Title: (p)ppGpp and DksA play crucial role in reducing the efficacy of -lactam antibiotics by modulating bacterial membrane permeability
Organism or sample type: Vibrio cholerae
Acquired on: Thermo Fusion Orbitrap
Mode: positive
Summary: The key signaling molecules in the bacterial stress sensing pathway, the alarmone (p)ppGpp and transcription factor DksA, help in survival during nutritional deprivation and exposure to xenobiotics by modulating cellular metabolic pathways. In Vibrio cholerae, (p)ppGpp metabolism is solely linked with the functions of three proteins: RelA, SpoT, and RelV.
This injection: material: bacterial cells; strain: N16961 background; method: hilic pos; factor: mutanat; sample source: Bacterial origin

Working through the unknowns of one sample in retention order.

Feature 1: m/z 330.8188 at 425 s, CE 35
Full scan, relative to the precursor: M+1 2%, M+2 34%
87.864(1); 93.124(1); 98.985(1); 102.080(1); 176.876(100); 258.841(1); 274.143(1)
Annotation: Likely inorganic or metal-containing ion.

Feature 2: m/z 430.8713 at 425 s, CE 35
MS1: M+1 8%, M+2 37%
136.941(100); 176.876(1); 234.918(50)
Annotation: Likely inorganic or metal-containing ion. A better scan would help confirm this.

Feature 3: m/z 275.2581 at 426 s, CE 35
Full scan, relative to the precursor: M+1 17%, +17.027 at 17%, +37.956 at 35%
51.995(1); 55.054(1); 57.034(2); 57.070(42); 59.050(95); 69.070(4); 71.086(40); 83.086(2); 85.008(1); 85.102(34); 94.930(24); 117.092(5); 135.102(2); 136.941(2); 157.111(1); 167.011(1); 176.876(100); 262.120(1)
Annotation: Ion C16H35O3+, likely [M+H]+ of C16H34O3; structure open.
Chance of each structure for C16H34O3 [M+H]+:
- 1-(1-decoxypropan-2-yloxy)propan-2-ol, CCCCCCCCCCOCC(C)OCC(C)O: 0.17
- 2-(2-decoxypropoxy)propan-1-ol, CCCCCCCCCCOC(C)COC(C)CO: 0.04
- none of these: 0.79
Peak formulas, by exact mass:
- 117.092: C6H13O2+
- 85.102: C6H13+
- 71.086: C5H11+
- 59.050: C3H7O+
- 57.070: C4H9+

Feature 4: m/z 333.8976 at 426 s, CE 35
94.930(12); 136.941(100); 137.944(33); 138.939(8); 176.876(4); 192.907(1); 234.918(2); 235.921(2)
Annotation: Likely inorganic or metal-containing ion.

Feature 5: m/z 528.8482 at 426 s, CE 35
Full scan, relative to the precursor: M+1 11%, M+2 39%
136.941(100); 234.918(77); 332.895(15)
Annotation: Likely inorganic or metal-containing ion.

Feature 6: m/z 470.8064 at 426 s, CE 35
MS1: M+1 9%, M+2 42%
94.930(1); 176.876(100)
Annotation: Likely inorganic or metal-containing ion. A better scan would help confirm this.

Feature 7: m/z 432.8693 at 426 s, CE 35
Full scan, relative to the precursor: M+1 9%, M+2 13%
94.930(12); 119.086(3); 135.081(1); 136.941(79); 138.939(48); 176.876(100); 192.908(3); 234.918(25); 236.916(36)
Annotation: Likely inorganic or metal-containing ion.

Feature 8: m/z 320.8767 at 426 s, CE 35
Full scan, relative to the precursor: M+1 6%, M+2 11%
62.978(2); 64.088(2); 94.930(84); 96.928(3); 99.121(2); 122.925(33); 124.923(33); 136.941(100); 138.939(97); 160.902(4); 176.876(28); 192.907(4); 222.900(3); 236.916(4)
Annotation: Likely inorganic or metal-containing ion.

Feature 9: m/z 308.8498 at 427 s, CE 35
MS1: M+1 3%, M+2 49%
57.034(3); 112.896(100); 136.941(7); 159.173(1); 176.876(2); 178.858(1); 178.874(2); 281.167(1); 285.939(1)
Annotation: Likely inorganic or metal-containing ion.

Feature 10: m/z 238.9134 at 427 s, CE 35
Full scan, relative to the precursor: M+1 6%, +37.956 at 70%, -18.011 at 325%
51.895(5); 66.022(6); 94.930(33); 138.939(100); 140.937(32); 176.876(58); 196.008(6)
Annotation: Likely inorganic or metal-containing ion.

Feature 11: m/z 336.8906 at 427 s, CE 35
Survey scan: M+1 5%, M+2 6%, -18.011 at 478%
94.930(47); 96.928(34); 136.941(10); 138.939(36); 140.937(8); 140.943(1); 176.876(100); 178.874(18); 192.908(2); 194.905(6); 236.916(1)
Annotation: Likely inorganic or metal-containing ion.

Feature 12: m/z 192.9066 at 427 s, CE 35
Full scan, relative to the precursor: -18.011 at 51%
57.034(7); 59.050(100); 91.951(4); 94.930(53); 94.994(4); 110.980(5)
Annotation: Losses from the precursor: H3PO4 to 94.930.

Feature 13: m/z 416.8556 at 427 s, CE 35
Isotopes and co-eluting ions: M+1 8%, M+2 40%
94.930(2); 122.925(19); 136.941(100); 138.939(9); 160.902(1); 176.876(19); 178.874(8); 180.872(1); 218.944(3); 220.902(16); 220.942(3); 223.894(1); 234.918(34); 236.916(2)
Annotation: Likely inorganic or metal-containing ion.

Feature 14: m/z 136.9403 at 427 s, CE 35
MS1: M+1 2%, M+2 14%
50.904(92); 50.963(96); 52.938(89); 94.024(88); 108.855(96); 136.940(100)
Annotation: Likely inorganic or metal-containing ion.

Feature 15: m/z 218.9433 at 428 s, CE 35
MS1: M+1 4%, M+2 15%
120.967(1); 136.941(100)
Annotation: Probably not a sample metabolite as such: salt cluster ion, C2H6O6PNaK+.

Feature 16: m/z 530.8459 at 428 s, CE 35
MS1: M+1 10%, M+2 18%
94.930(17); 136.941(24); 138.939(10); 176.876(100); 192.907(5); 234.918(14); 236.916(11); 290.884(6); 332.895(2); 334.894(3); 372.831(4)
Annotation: Likely inorganic or metal-containing ion.

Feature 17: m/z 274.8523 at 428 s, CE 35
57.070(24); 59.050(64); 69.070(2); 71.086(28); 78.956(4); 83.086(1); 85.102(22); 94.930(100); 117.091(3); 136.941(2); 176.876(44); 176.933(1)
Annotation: Losses from the precursor: H3PO4 to 176.876. The spectrum may be mixed.

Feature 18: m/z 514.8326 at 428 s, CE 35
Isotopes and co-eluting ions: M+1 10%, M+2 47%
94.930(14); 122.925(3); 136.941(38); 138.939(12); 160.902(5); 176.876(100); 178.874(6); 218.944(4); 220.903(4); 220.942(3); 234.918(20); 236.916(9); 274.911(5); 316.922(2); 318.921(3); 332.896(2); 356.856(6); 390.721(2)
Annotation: Likely inorganic or metal-containing ion.

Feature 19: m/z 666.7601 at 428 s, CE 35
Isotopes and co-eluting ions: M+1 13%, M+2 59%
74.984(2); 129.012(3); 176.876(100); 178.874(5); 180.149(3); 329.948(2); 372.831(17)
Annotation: Likely inorganic or metal-containing ion.

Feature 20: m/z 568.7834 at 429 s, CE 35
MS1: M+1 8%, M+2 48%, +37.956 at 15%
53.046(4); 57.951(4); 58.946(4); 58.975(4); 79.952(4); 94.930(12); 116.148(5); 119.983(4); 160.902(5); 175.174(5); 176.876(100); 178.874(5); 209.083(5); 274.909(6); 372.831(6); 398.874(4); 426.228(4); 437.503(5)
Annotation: Likely inorganic or metal-containing ion.

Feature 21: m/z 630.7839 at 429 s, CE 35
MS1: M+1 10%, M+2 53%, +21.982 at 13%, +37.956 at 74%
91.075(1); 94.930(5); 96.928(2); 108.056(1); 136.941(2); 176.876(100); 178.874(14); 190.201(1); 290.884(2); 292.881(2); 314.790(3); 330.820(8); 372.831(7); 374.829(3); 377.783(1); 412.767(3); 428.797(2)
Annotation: Likely inorganic or metal-containing ion.

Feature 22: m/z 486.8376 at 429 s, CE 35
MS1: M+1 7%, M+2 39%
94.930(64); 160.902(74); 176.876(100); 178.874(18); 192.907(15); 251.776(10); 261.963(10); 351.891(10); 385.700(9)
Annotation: Likely inorganic or metal-containing ion.

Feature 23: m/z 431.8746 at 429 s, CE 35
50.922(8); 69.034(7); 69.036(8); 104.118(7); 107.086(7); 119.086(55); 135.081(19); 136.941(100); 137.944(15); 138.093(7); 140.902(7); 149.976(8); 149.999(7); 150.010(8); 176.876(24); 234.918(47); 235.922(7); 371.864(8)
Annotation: Likely inorganic or metal-containing ion.

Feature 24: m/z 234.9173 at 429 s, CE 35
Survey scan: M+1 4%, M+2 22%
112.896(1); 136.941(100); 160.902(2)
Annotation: Likely inorganic or metal-containing ion.

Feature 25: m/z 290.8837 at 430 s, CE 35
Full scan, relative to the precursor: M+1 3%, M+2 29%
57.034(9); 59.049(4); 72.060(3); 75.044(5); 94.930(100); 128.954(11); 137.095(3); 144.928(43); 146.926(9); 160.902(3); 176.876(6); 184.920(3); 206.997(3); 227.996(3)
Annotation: Likely inorganic or metal-containing ion.
